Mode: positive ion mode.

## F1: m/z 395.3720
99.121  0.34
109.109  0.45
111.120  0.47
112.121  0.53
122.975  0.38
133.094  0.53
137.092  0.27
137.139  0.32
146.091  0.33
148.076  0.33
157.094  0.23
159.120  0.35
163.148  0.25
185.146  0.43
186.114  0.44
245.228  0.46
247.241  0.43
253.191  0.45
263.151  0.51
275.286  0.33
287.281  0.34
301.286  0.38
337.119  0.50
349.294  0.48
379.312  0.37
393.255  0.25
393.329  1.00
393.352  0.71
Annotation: Low-mass fragments fit 146.091 C5H12N3O2+. It comes off at 485 s.

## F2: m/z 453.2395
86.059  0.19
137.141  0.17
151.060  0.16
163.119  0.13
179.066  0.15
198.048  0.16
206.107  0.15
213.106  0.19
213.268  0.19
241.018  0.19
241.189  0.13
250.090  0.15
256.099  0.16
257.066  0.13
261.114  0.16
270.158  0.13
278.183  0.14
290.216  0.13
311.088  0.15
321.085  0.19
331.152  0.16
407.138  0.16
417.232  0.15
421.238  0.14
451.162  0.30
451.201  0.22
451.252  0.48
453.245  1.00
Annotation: Low-mass fragments fit 86.059 C4H8NO+. It comes off at 285 s.

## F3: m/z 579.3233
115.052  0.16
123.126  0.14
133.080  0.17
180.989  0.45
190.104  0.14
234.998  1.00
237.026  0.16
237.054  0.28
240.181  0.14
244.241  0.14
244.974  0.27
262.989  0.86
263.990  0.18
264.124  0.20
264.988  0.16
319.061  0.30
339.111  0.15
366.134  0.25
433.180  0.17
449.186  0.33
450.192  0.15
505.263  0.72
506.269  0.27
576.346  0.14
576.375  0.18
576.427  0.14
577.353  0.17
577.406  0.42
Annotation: Best ion formula, uncertain: C28H52O10P+. This scan alone may not settle the call. It comes off at 451 s.

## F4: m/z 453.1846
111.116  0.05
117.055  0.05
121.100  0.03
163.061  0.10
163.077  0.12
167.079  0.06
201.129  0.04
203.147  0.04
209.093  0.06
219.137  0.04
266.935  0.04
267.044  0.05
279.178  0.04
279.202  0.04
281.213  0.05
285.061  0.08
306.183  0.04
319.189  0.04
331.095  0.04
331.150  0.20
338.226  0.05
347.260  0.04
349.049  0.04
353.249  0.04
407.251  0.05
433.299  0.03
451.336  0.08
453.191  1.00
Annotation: Ranked ion formulas (unconfirmed): C22H30KN4O4+ (score 0.61, explains 82%). The first would be C22H30N4O4 as [M+K]+. Assuming C22H30KN4O4+: fragment formulas: 338.226 C21H28N3O+, 279.178 C14H23N4O2+, 267.044 C14H12KO3+, 219.137 C14H19O2+, 201.129 C14H17O+, 167.079 C8H11N2O2+, 121.100 C9H13+, 117.055 C5H9O3+, 111.116 C8H15+. It comes off at 365 s.

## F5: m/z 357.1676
91.060  0.09
101.064  0.08
105.035  0.13 C7H5O+
105.076  0.07
119.052  0.28
120.057  0.08
123.120  0.06
137.131  0.05 C10H17+
149.060  0.07 C9H9O2+
153.126  0.05 C10H17O+
163.021  0.05
163.042  0.14
163.075  1.00 C10H11O2+
164.080  0.11
177.091  0.72 C11H13O2+
178.095  0.08
179.060  0.09
182.090  0.05
185.139  0.06
187.144  0.05
191.095  0.05
211.073  0.05 C14H11O2+
265.248  0.07
279.238  0.07
297.249  0.06
337.261  0.07
355.193  0.05
355.279  0.17
Annotation: Ion formula C21H25O5+; adduct and structure open. (p = 0.93). It comes off at 383 s.
Possible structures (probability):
- Hexahydrocurcumin, COc1cc(CCC(=O)CC(O)CCc2ccc(O)c(OC)c2)ccc1O as [M+H-H2O]+, p=24%
- 3-(3-benzoyloxypropoxy)propyl 4-methylbenzoate, Cc1ccc(C(=O)OCCCOCCCOC(=O)c2ccccc2)cc1 as [M+H]+, p=10%
- other, p=66%

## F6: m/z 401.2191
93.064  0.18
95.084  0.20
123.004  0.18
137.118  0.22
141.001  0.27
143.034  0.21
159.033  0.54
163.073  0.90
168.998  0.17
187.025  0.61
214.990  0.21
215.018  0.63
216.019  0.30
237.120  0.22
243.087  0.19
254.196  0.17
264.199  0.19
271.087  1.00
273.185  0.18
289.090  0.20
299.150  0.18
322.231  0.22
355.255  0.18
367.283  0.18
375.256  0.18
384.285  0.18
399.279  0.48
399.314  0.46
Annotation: Best ion formula, uncertain: C20H33O8+. This scan alone may not settle the call. Much of the strong signal is not assigned to this ion. It comes off at 379 s.

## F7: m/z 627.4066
97.068  0.04
119.087  0.04 C9H11+
127.150  0.04
135.116  0.05 C10H15+
159.101  0.04
161.127  0.04
191.091  0.04
193.119  0.05 C10H18NaO2+
219.132  0.04
269.130  0.04
325.102  0.04
325.196  1.00
326.203  0.28
327.188  0.04
367.264  0.04
385.329  0.05 C23H45O4+
385.355  0.05
427.352  0.11
428.352  0.04
429.355  0.04 C25H49O5+
441.316  0.05
445.358  0.16
446.368  0.05
447.394  0.04
463.349  0.04
464.387  0.05
611.402  0.04
625.375  0.03
Annotation: Tentatively dibutyl 2-butoxybutanedioate, CCCCOC(=O)CC(OCCCC)C(=O)OCCCC (C16H30O5, [2M+Na]+). This ion alone may not settle the call. (p = 0.67). It comes off at 405 s.

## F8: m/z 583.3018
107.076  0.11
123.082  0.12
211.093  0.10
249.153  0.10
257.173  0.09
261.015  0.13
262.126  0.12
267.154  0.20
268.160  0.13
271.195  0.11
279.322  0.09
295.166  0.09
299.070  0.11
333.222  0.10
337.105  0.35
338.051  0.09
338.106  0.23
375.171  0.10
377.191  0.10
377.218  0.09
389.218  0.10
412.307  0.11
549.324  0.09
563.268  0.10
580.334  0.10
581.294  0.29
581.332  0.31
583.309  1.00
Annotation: Best ion formula, uncertain: C28H48NaO11+. This ion alone may not settle the call. It comes off at 298 s.

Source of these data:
Source given for the study: environmental samples
Acquired on: maXis
Sample metadata: setting: temperate forest facility; method: reverse phase C18, positive ESI, maXis II; material: soil swab near human cadaver; treatment: cadaver decomposition
Project: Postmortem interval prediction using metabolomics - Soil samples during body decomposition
